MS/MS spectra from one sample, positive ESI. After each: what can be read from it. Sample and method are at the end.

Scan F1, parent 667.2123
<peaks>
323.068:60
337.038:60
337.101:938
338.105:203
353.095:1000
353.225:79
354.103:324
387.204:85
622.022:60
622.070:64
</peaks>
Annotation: Formula candidates: C31H40O14P+ 0.19. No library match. Observed at 5.2 min.

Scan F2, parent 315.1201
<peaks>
105.033:360 [C7H5O+]
149.059:1000 [C9H9O2+]
150.063:132
153.068:70 [C12H9+]
158.154:35
209.058:332 [C14H9O2+]
253.082:79
</peaks>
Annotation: Tentatively Diethylene glycol dibenzoate, O=C(OCCOCCOC(=O)c1ccccc1)c1ccccc1 (C18H18O5, [M+H]+). Likely class: Benzene and substituted derivatives. (p = 0.52). Observed at 4.9 min.
Candidates for C18H18O5 [M+H]+, with the chance of each: Diethylene glycol dibenzoate, O=C(OCCOCCOC(=O)c1ccccc1)c1ccccc1 0.52 | O=C(OCCOCCO)c1ccc(C(=O)c2ccccc2)cc1 (in silico) 0.08 | something else 0.40

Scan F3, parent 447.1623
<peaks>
105.033:153 [C7H5O+]
149.022:285 [C8H5O3+]
149.058:1000 [C9H9O2+]
150.025:34
150.062:111
163.074:32
193.082:39
229.069:47 [C10H13O6+]
327.141:72 [C16H23O7+]
</peaks>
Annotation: Ion formula probably C23H27O9+. (p = 0.90). Observed at 5.2 min.
Candidates for C23H26O9 [M+H]+, with the chance of each: O=C(OCCOCCOCCOCCOC(=O)c1ccccc1C(=O)O)c1ccccc1 (in silico) 0.13 | O=C(OCCOCCOC(=O)c1ccccc1C(=O)OCCOCCO)c1ccccc1 (in silico) 0.06 | something else 0.81

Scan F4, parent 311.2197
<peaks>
105.033:742 [C7H5O+]
109.100:162 [C8H13+]
139.112:203 [C9H15O+]
149.058:1000 [C9H9O2+]
151.110:149 [C10H15O+]
159.116:167 [C12H15+]
215.020:136
217.073:119
235.084:262
293.210:185 [C18H29O3+]
</peaks>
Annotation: Likely formula C18H30O4 ([M+H]+, ion C18H31O4+). (p = 0.72). Observed at 5.0 min.

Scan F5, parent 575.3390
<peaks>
125.095:637 [C8H13O+]
171.101:444 [C9H15O3+]
189.111:1000 [C9H17O4+]
227.126:930 [C12H19O4+]
245.136:369 [C12H21O5+]
261.107:316
337.102:554
369.225:528 [C20H33O6+]
387.236:698 [C20H35O7+]
415.230:329 [C21H35O8+]
</peaks>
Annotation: Ion formula probably C29H51O11+. Observed at 5.7 min.

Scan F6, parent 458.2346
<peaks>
105.033:246 [C7H5O+]
127.073:102 [C7H11O2+]
149.059:1000 [C9H9O2+]
150.062:102
163.073:322
173.077:84
215.021:132
261.106:83
267.057:84
455.217:79
</peaks>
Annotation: Likely formula C22H32O9 ([M+NH4]+, ion C22H36NO9+). This ion alone may not settle the call. (p = 0.82). Observed at 5.4 min.

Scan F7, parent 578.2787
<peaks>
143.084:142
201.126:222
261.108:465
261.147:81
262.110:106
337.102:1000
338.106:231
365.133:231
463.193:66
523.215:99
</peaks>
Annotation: The ion is C26H44NO13+. A better scan would help confirm this. Observed at 5.1 min.

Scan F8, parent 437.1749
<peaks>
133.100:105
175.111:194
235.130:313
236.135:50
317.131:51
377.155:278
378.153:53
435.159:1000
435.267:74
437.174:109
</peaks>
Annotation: Likely formula C20H30O9 ([M+Na]+, ion C20H30NaO9+). Observed at 4.8 min.

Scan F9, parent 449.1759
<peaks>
105.032:16 [C7H5O+]
149.058:21 [C9H9O2+]
189.113:17
215.020:18
233.077:21 [C11H14NaO4+]
257.098:19 [C10H18NaO6+]
333.092:286 [C15H18NaO7+]
334.097:56
447.236:27
449.175:1000 [C21H30NaO9+ precursor]
</peaks>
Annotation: Ion formula probably C21H30NaO9+. A better scan would help confirm this. (p = 0.87). Observed at 5.1 min.

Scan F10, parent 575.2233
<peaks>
143.085:50 [C11H11+]
201.125:67
233.079:33
261.108:483 [C13H18NaO4+]
262.112:103
337.102:1000 [C18H18NaO5+]
338.104:185
339.104:31
365.133:219 [C20H22NaO5+]
366.134:50
</peaks>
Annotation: Ion formula probably C31H36NaO9+. (p = 0.60). Observed at 5.1 min.

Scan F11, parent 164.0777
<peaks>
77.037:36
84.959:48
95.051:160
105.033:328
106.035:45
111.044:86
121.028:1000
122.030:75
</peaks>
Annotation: The ion is C10H11O2+. What was isolated is the M+1 isotope of that ion. (p = 0.97). Observed at 5.1 min.

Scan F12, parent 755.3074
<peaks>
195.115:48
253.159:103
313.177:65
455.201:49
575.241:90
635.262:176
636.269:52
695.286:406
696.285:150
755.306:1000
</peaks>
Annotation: Neutral losses: C2H4O2 to 695.286, C6H12O6 to 575.241. No formula scored well. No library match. Observed at 5.5 min.

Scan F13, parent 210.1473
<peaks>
77.036:73
84.959:53
95.049:168 [C6H7O+]
105.034:1000 [C7H5O+]
106.036:64
108.083:42
149.058:486
150.059:46
164.146:53
178.999:44
</peaks>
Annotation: Ion formula probably C12H20NO2+. A better scan would help confirm this. (p = 0.88). Observed at 5.7 min.

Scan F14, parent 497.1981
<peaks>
175.109:36
259.092:1000 [C13H16NaO4+]
260.095:145
261.108:469 [C13H18NaO4+]
262.110:58
377.156:42
437.173:67 [C20H30NaO9+]
497.197:59 [C22H34NaO11+ precursor]
</peaks>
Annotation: Likely formula C22H34O11 ([M+Na]+, ion C22H34NaO11+). A better scan would help confirm this. (p = 0.85). Observed at 4.8 min.

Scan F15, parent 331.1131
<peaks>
105.033:332 [C7H5O+]
149.059:1000 [C9H9O2+]
150.061:80
215.022:53
331.113:245 [C16H20NaO6+ precursor]
</peaks>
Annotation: Likely formula C16H20O6 ([M+Na]+, ion C16H20NaO6+). (p = 0.83). Observed at 4.8 min.
Candidates for C16H20O6 [M+Na]+, with the chance of each: 2-[2-(2-prop-2-enoyloxyethoxy)ethoxy]ethyl benzoate, C=CC(=O)OCCOCCOCCOC(=O)c1ccccc1 0.09 | CCOC(=O)CC1(C2(c3ccccc3)OCCO2)OCCO1 0.08 | something else 0.83

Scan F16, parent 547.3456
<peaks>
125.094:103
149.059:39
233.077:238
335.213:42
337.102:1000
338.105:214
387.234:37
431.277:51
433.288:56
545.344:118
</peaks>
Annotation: Ion formula probably C28H51O10+. A better scan would help confirm this. Some main peaks are unassigned, so the spectrum may be mixed. Observed at 5.6 min.

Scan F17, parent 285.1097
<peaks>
91.053:169 [C7H7+]
105.033:691 [C7H5O+]
130.999:50
149.058:1000 [C9H9O2+]
163.074:302 [C10H11O2+]
164.075:72
197.012:54
215.024:78
</peaks>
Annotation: Likely formula C17H16O4 ([M+H]+, ion C17H17O4+). A better scan would help confirm this. (p = 0.89). Observed at 5.6 min.
Candidates for C17H16O4 [M+H]+, with the chance of each: 2-(2-phenylacetyl)oxyethyl benzoate, O=C(Cc1ccccc1)OCCOC(=O)c1ccccc1 0.38 | something else 0.62

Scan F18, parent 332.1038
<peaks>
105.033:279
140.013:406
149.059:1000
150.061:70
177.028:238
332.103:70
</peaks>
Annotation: No formula scored well. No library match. Observed at 5.0 min.

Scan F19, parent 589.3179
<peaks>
125.095:316 [C8H13O+]
171.100:256 [C9H15O3+]
189.111:367 [C9H17O4+]
213.110:484 [C11H17O4+]
227.126:1000 [C12H19O4+]
383.203:408 [C20H31O7+]
397.221:293 [C21H33O7+]
401.214:619 [C20H33O8+]
415.231:337 [C21H35O8+]
553.296:210 [C29H45O10+]
</peaks>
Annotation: Ion formula probably C29H49O12+. Observed at 5.6 min.

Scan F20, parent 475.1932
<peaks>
105.033:196 [C7H5O+]
149.022:46 [C8H5O3+]
149.059:1000 [C9H9O2+]
150.061:99
163.074:78 [C10H11O2+]
193.086:40
257.097:47
361.126:44 [C19H21O7+]
</peaks>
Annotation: Likely formula C25H30O9 ([M+H]+, ion C25H31O9+). This ion alone may not settle the call. (p = 0.86). Observed at 5.7 min.

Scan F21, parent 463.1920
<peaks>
105.033:19 [C7H5O+]
149.058:20 [C9H9O2+]
215.017:11 [C8H7O7+]
233.075:45
234.081:9
347.108:200 [C16H20NaO7+]
348.110:32
461.255:11
461.284:17
463.190:1000 [C22H32NaO9+ precursor]
</peaks>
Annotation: Likely formula C22H32O9 ([M+Na]+, ion C22H32NaO9+). (p = 0.88). Observed at 5.3 min.

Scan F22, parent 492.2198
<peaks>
105.033:142 [C7H5O+]
129.051:56
149.021:83
149.058:1000 [C9H9O2+]
150.064:105
163.075:185 [C10H11O2+]
193.086:82 [C11H13O3+]
233.076:343
277.065:56
381.092:286
</peaks>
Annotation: Likely formula C25H30O9 ([M+NH4]+, ion C25H34NO9+). This ion alone may not settle the call. (p = 0.84). Observed at 5.7 min.

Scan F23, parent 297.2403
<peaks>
79.054:171 [C6H7+]
83.085:212 [C6H11+]
107.086:198 [C8H11+]
109.101:183 [C8H13+]
121.101:260 [C9H13+]
133.064:1000 [C9H9O+]
135.116:252 [C10H15+]
145.099:365 [C11H13+]
197.011:198
215.021:314
</peaks>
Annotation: Ion formula probably C18H33O3+. (p = 0.74). Observed at 5.5 min.

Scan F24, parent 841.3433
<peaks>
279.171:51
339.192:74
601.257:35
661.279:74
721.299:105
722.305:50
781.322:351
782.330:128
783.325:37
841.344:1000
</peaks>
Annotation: Neutral losses: C2H4O2 to 781.322, C6H12O6 to 661.279. No formula scored well. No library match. Observed at 5.7 min.

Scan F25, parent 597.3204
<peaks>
125.096:53 [C8H13O+]
183.099:38
211.094:93
227.127:76 [C12H19O4+]
387.233:57
409.219:204
410.223:59
437.209:40 [C21H34NaO8+]
595.339:123
597.320:1000 [C29H50NaO11+ precursor]
</peaks>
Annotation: Ion formula probably C29H50NaO11+. Observed at 5.7 min.

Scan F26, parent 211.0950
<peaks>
77.038:58 [C6H5+ phenyl]
95.049:133 [C6H7O+]
105.033:1000 [C7H5O+ benzoyl]
106.036:62
149.059:531 [C9H9O2+ (*CCOC(=O)c1ccccc1)]
150.061:41
</peaks>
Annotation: Likely 2-(2-Hydroxyethoxy)ethyl benzoate, O=C(OCCOCCO)c1ccccc1 (C11H14O4, [M+H]+). (p = 0.75). Observed at 5.2 min.
Candidates for C11H14O4 [M+H]+, with the chance of each: 2-(2-Hydroxyethoxy)ethyl benzoate, O=C(OCCOCCO)c1ccccc1 0.75 | something else 0.25

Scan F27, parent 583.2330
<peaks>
143.085:272 [C11H11+]
201.124:296 [C12H18NaO+]
343.146:133
403.168:224 [C20H28NaO7+]
463.191:462
464.197:140
523.211:674 [C24H36NaO11+]
524.216:213
581.359:68
583.233:1000 [C26H40NaO13+ precursor]
</peaks>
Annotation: Ion formula probably C26H40NaO13+. (p = 0.58). Observed at 5.0 min.

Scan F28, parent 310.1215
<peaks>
71.013:138
100.021:126 [C4H6NS+]
116.015:334 [C4H6NOS+]
118.031:214 [C4H8NOS+]
166.955:1000 [C3H4O4PS+]
167.959:34
168.952:42
184.966:80
</peaks>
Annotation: Ion formula probably C12H25NO4PS+. (p = 0.67). Observed at 5.0 min.
Candidates for C12H24NO4PS [M+H]+, with the chance of each: CCCCOP(=O)(OCCCC)SC=CC(=O)NC (in silico) 0.13 | something else 0.87

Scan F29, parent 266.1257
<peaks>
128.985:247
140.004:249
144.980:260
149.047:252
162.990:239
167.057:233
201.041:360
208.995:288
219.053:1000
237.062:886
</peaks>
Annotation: No formula scored well. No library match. Observed at 5.4 min.

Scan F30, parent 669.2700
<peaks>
169.100:135 [C13H13+]
227.141:241
287.161:67
429.188:105 [C22H30NaO7+]
489.204:167 [C24H34NaO9+]
549.228:316
550.230:133
609.249:641 [C28H42NaO13+]
610.250:184
669.271:1000 [C30H46NaO15+ precursor]
</peaks>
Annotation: Ion formula probably C30H46NaO15+. A better scan would help confirm this. (p = 0.73). Observed at 5.3 min.

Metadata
Source: Homo sapiens
Mass spectrometer: maXis
Preparation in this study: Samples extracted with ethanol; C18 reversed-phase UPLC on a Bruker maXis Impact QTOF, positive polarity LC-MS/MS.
Clinical group: healthy late preterm infant
Material: oral cavity swab
Method: C18 RP-UPLC maXis Impact positive mode
Repository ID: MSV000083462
